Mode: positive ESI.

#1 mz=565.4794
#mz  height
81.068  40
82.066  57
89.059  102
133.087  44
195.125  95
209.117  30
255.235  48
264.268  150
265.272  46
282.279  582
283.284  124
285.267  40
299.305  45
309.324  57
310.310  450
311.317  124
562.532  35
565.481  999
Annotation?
Low-mass fragments fit 89.059 C4H9O2+, 82.066 C5H8N+. Often a marker: 89.059 (polyethylene glycol unit); isomers are possible. Formula: undetermined. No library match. Observed at 5.6 min.

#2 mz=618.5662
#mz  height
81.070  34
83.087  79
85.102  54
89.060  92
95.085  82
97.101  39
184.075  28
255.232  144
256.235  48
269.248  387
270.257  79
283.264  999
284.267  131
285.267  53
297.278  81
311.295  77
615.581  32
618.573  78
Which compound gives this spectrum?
Likely formula C36H72O6 ([M+NH4]+, ion C36H76NO6+). Class: Fatty Acyls. Observed at 5.7 min.
Peaks:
  618.573 C36H76NO6+ (precursor)
  311.295 C20H39O2+
  297.278 C19H37O2+
  283.264 C18H35O2+
  269.248 C17H33O2+
  255.232 C16H31O2+
  95.085 C7H11+
  85.102 C6H13+
  83.087 C6H11+
Ranked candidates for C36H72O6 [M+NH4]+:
  2-[2-[2-(2-dodecoxyethoxy)ethoxy]ethoxy]ethyl hexadecanoate, CCCCCCCCCCCCCCCC(=O)OCCOCCOCCOCCOCCCCCCCCCCCC: 26%
  CCCCCCCCCCCCCCCCCCCCCCCCCCCC(=O)OCCOCCOCCOCCO (in silico): 9%
  not listed: 65%

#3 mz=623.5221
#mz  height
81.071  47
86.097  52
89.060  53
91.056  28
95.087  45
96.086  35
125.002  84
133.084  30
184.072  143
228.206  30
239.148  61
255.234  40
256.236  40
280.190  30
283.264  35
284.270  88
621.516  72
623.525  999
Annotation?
Low-mass fragments fit 95.087 C7H11+, 89.060 C4H9O2+, 86.097 C5H12N+, 81.071 C6H9+. Often a marker: 89.060 (polyethylene glycol unit); isomers are possible. Formula: undetermined. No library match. Observed at 5.7 min.

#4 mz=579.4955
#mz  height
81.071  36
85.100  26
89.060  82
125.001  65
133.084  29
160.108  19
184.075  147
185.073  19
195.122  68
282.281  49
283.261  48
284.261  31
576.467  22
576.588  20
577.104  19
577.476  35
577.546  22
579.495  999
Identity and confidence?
Low-mass fragments fit 89.060 C4H9O2+, 85.100 C6H13+, 81.071 C6H9+. Often a marker: 89.060 (polyethylene glycol unit); isomers are possible. Formula: undetermined. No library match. Observed at 5.8 min.

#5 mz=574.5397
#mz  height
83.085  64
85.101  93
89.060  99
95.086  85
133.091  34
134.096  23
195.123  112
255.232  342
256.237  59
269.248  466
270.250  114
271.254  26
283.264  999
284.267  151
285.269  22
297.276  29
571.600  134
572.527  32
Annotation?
Likely formula C34H68O5 ([M+NH4]+, ion C34H72NO5+). Observed at 5.8 min.
Peaks:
  283.264 C18H35O2+
  269.248 C17H33O2+
  255.232 C16H31O2+
  195.123 C8H19O5+
  95.086 C7H11+
  85.101 C6H13+
  83.085 C6H11+
Ranked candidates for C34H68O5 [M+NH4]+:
  2-[2-(2-tetradecoxyethoxy)ethoxy]ethyl tetradecanoate, CCCCCCCCCCCCCCOCCOCCOCCOC(=O)CCCCCCCCCCCCC: 22%
  2-[2-(2-dodecoxyethoxy)ethoxy]ethyl hexadecanoate, CCCCCCCCCCCCCCCC(=O)OCCOCCOCCOCCCCCCCCCCCC: 13%
  CCCCCCCCCCCCCCCCCCCCCCCCCCCC(=O)OCCOCCOCCO (in silico): 9%
  not listed: 56%

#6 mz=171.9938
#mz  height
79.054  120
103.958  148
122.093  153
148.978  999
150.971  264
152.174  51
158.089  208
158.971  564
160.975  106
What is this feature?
Reads as inorganic or metal-containing ion. Observed at 5.8 min.

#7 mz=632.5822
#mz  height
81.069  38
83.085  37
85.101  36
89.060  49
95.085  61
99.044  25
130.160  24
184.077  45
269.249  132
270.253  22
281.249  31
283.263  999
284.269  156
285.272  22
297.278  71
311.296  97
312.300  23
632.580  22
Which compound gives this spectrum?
Ranked ion formulas (unconfirmed): C37H78NO6+, score 0.47. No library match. Observed at 5.8 min.

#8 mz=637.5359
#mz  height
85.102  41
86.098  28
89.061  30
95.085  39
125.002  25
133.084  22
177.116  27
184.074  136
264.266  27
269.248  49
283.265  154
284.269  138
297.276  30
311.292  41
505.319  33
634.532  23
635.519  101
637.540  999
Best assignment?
Low-mass fragments fit 89.061 C4H9O2+, 86.098 C5H12N+, 85.102 C6H13+. Often a marker: 89.061 (polyethylene glycol unit); isomers are possible. Formula: undetermined. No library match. Observed at 5.8 min.

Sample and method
Species: Mus musculus
Mass spectrometer: maXis
Sample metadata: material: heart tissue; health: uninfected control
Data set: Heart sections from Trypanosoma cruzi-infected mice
